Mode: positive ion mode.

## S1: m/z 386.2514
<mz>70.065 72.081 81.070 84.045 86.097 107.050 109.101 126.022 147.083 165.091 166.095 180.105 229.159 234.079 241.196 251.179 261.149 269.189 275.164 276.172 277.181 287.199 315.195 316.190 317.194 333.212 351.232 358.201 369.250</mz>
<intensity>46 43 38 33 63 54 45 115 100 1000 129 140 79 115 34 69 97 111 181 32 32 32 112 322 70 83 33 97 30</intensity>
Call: Ion formula probably C20H36NO6+. Confidence 0.68. Eluted at 178 s.
Peak assignments: m/z 109.101 C8H13+; m/z 165.091 C10H13O2+; m/z 251.179 C19H23+; m/z 269.189 C19H25O+; m/z 275.164 C17H23O3+; m/z 315.195 C20H27O3+ loss of H9NO3; m/z 316.190 C19H26NO3+ loss of CH10O3

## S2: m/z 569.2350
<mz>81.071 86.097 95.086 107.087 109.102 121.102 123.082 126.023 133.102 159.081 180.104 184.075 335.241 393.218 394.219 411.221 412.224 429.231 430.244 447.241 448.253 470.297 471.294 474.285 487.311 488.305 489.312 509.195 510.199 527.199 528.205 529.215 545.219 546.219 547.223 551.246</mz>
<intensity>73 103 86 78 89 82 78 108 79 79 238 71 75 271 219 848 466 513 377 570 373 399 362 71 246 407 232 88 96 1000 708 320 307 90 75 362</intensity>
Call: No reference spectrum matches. No confident formula. Small ions: 121.102 C9H13+, 95.086 C7H11+, 86.097 C5H12N+, 81.071 C6H9+. Eluted at 229 s.

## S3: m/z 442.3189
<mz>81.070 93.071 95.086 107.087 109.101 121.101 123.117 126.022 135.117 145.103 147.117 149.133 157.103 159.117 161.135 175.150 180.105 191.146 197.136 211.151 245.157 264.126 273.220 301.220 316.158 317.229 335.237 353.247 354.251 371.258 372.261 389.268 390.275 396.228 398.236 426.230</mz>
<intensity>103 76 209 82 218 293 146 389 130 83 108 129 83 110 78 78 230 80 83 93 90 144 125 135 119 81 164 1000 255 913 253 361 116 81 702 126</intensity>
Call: C24H44NO6+; most likely C24H40O6 as [M+NH4]+. No structure assigned. Likely class: Steroids and steroid derivatives. Confidence 0.77. Eluted at 230 s.
Peak assignments: m/z 81.070 C6H9+; m/z 93.071 C7H9+; m/z 95.086 C7H11+; m/z 109.101 C8H13+; m/z 121.101 C9H13+; m/z 123.117 C9H15+; m/z 135.117 C10H15+; m/z 147.117 C11H15+; m/z 149.133 C11H17+; m/z 159.117 C12H15+; m/z 353.247 C24H33O2+ loss of H11NO4; m/z 371.258 C24H35O3+ loss of H9NO3; m/z 389.268 C24H37O4+ loss of 2 H2O + NH3; m/z 390.275 C24H38O4+•

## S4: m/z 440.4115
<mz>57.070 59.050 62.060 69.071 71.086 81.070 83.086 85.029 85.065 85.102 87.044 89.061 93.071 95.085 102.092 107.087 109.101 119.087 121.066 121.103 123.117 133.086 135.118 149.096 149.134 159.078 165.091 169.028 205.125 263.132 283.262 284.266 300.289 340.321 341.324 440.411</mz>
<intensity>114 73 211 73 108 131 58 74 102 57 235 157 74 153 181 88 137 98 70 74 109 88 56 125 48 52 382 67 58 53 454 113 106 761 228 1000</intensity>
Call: C27H54NO3+; most likely C27H53NO3 as [M+H]+. No structure assigned. This scan alone may not settle the call. Confidence 0.90. Eluted at 322 s.
Chance of each structure for C27H53NO3 [M+H]+: 0.18 CCCCCCCCCCCCCCCC(=O)OCCN1C(C)(C)CC(O)CC1(C)C (in silico); 0.82 something else
Peak assignments: m/z 57.070 C4H9+; m/z 59.050 C3H7O+; m/z 62.060 C2H8NO+; m/z 69.071 C5H9+; m/z 71.086 C5H11+; m/z 81.070 C6H9+; m/z 83.086 C6H11+; m/z 85.029 C4H5O2+; m/z 85.065 C5H9O+; m/z 85.102 C6H13+; m/z 87.044 C4H7O2+; m/z 93.071 C7H9+; m/z 95.085 C7H11+; m/z 109.101 C8H13+; m/z 123.117 C9H15+; m/z 149.096 C10H13O+; m/z 165.091 C10H13O2+; m/z 283.262 C18H35O2+; m/z 300.289 C18H38NO2+; m/z 340.321 C21H42NO2+; m/z 440.411 precursor

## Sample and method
Organism: Mus musculus
Acquired on: Q-Exactive
Preparation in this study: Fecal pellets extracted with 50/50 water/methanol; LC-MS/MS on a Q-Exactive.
Treatment: intermittent hypoxia (IHH)
Latitude and longitude as deposited: 32.84 N, 117.26 W
Extract: 50/50 water/methanol
Material: feces
Medium: high-fat diet
Time: collection 8
Dose: 8 weeks
Genotype: LDLR knockout
Cage: 2
Setting: In chamber
Title: Mouse Fecal Metabolites
MassIVE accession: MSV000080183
